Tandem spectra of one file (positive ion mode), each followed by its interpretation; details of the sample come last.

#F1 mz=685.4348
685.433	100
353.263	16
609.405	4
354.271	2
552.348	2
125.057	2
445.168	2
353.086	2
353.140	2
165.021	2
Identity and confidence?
Composition C42H63NaO4P+; not identified further. Another ion of the same compound would help confirm this. Retention time: 9.9 min.

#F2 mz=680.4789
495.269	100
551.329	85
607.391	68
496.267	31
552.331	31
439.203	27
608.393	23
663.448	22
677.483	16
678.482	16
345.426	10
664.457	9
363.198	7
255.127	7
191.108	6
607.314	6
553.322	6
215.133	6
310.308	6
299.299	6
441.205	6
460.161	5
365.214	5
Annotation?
Best ion formula, uncertain: C42H67NO4P+. Retention time: 10.0 min.

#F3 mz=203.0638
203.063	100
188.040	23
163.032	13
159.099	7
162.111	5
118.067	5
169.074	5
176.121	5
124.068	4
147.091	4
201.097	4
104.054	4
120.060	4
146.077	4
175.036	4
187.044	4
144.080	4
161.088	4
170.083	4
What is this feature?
Best ion formula, uncertain: C11H11N2S+. Retention time: 10.0 min.

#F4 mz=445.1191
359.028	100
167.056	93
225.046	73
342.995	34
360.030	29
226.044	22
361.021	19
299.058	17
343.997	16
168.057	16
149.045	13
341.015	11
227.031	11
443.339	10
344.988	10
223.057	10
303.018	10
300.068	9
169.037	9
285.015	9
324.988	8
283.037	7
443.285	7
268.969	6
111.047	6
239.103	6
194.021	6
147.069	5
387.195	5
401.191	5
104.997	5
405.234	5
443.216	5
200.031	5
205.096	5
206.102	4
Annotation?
Likely siloxane background ion. Retention time: 10.1 min.

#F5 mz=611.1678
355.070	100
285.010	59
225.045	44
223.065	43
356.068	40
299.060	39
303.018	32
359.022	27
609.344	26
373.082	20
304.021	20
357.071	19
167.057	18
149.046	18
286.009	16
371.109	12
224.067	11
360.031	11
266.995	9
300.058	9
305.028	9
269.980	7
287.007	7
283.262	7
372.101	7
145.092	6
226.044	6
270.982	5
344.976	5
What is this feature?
Likely siloxane background ion. Retention time: 10.2 min.

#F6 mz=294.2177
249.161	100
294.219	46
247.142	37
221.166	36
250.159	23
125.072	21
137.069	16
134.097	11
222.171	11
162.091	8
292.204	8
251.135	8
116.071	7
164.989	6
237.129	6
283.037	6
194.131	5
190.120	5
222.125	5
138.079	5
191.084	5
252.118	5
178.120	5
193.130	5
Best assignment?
Losses from the precursor: C2H7N to 249.161. Low-mass fragments fit 134.097 C9H12N+, 116.071 C5H10NO2+. No formula scored well. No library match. Retention time: 10.3 min.

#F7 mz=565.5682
282.279	100	C18H36NO+
310.310	70	C20H40NO+
237.081	51
299.305	32	C18H39N2O+
283.283	28
281.294	24	C18H37N2+
223.060	22
299.059	22
355.063	19
300.310	12
359.034	12
311.314	12
239.090	10
303.018	10
281.059	9
327.334	9	C20H43N2O+
309.321	9
167.060	8
312.323	7	C20H42NO+
227.025	7
285.004	7
288.162	7
149.064	7
300.068	7
328.339	7
232.975	6
284.295	6	C18H38NO+
418.022	5
209.015	5
344.979	5
133.049	5
120.084	5
238.093	5
What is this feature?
Tentatively N-[2-(hexadecanoylamino)ethyl]octadecanamide, CCCCCCCCCCCCCCCCCC(=O)NCCNC(=O)CCCCCCCCCCCCCCC or a related isomer (C36H72N2O2, [M+H]+). This scan alone may not settle the call. Retention time: 10.4 min.
Structure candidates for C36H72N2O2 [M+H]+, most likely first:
66% N-[2-(hexadecanoylamino)ethyl]octadecanamide, CCCCCCCCCCCCCCCCCC(=O)NCCNC(=O)CCCCCCCCCCCCCCC
34% none of these

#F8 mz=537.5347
282.279	100	C18H36NO+
283.283	19
299.304	18	C18H39N2O+
281.292	15
284.289	12
311.293	9	C20H39O2+
256.256	5
148.006	4
281.245	4
356.076	4
Identity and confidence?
Tentatively N-[2-(hexadecanoylamino)ethyl]hexadecanamide, CCCCCCCCCCCCCCCC(=O)NCCNC(=O)CCCCCCCCCCCCCCC or a related isomer (C34H68N2O2, [M+H]+). This scan alone may not settle the call. Retention time: 10.5 min.
Structure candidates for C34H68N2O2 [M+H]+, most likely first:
68% N-[2-(hexadecanoylamino)ethyl]hexadecanamide, CCCCCCCCCCCCCCCC(=O)NCCNC(=O)CCCCCCCCCCCCCCC
32% none of these

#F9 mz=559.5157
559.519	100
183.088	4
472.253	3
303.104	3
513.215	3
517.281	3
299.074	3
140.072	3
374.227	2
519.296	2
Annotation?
Composition C34H68N2NaO2+; not identified further. Another ion of the same compound would help confirm this. Retention time: 10.5 min.

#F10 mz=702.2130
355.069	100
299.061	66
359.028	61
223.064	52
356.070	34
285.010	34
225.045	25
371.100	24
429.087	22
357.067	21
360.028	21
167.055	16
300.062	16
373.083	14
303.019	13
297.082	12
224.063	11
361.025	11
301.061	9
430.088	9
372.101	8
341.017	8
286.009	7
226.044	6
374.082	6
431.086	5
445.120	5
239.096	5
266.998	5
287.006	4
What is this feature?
Likely siloxane background ion. Retention time: 10.6 min.

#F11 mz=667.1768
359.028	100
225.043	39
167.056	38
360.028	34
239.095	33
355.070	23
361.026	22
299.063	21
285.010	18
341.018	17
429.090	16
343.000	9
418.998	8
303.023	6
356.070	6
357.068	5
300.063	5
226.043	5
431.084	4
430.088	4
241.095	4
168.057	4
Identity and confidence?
Likely siloxane background ion. Retention time: 10.6 min.

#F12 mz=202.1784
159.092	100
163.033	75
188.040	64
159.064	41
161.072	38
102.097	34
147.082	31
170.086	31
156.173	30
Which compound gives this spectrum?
Best ion formula, uncertain: C11H24NO2+. This scan alone may not settle the call. Some main peaks are unassigned, so the spectrum may be mixed. Retention time: 10.8 min.

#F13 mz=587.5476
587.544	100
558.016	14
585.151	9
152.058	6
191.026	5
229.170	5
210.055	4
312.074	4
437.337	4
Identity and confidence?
Best ion formula, uncertain: C36H72N2NaO2+. Another ion of the same compound would help confirm this. Retention time: 10.8 min.

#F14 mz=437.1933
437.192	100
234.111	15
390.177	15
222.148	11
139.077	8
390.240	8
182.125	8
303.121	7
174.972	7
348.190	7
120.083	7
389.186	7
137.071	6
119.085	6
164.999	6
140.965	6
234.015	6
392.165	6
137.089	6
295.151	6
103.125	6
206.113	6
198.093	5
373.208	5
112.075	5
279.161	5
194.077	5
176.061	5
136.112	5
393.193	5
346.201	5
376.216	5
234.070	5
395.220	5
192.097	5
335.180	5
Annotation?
Low-mass fragments fit 136.112 C9H14N+, 119.085 C9H11+. No formula scored well. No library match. Retention time: 10.9 min.

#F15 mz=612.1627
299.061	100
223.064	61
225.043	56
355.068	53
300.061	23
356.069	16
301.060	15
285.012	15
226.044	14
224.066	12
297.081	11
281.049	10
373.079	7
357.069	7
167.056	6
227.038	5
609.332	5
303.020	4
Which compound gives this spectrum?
Likely siloxane background ion. Retention time: 10.9 min.

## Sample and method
Mass spectrometer: maXis
Study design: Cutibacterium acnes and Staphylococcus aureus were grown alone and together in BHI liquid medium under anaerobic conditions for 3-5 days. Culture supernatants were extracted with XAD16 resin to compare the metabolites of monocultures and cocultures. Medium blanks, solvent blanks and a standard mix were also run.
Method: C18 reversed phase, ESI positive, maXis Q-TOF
Run type: blank
Project: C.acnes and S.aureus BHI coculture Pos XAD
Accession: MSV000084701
